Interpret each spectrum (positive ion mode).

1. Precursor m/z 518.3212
strong (>30%): 459.2487 [C21H41NaO7P+ loss of C3H9N] 104.1069 [C5H14NO+]
medium (5-30%): 518.3225 [precursor] 146.9820 [C2H5NaO4P+]
weak (<5%): 313.2741 [C19H37O3+]
Interpretation: Likely the lipid LPC 16:0 (C24H50NO7P, [M+Na]+). RT 7.5 min.

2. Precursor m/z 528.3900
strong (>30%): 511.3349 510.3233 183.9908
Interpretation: Tentative composition C29H54NO7+. A better scan would help confirm this. Some main peaks are unassigned, so the spectrum may be mixed. RT 7.8 min.

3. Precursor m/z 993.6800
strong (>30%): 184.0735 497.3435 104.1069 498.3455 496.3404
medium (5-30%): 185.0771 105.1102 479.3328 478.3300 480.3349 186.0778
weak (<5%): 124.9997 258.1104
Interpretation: Tentative composition C48H101N2O14P2+. The selected precursor is its M+2 isotope peak. RT 7.6 min.

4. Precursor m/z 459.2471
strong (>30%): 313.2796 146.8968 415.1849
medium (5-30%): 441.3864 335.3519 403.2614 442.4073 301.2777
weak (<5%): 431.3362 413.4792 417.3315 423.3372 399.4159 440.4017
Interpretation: Tentative composition C21H41NaO7P+. A better scan would help confirm this. Some main peaks are unassigned, so the spectrum may be mixed. RT 7.7 min.

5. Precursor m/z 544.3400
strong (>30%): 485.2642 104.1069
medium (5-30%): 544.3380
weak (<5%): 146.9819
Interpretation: Tentative composition C28H51NO7P+. RT 7.8 min.

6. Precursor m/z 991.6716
strong (>30%): 496.3949 [C36H50N+] 599.4430
medium (5-30%): 478.3532 [C28H48NO5+] 497.2433 510.3438 [C28H48NO7+] 600.3666
weak (<5%): 479.3510
Interpretation: Ion formula C48H101N2O14P2+; adduct and structure open. A better scan would help confirm this. RT 7.5 min.

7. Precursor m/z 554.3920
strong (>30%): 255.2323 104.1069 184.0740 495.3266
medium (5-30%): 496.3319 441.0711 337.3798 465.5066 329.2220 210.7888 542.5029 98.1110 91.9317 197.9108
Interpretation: Tentative composition C26H57N3O7P+. A better scan would help confirm this. RT 7.7 min.

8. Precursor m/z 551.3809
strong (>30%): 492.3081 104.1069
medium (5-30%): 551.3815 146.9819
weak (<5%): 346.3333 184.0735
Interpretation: Mass differences fit C3H9N to 492.3081. Fragments with one fitting formula: 104.1069 C5H14NO+. Commonly read as 104.1069 (choline), though other structures fit. Formula: undetermined. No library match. RT 7.7 min.

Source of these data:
Organism: Homo sapiens
Acquired on: LTQ Velos ETD
Study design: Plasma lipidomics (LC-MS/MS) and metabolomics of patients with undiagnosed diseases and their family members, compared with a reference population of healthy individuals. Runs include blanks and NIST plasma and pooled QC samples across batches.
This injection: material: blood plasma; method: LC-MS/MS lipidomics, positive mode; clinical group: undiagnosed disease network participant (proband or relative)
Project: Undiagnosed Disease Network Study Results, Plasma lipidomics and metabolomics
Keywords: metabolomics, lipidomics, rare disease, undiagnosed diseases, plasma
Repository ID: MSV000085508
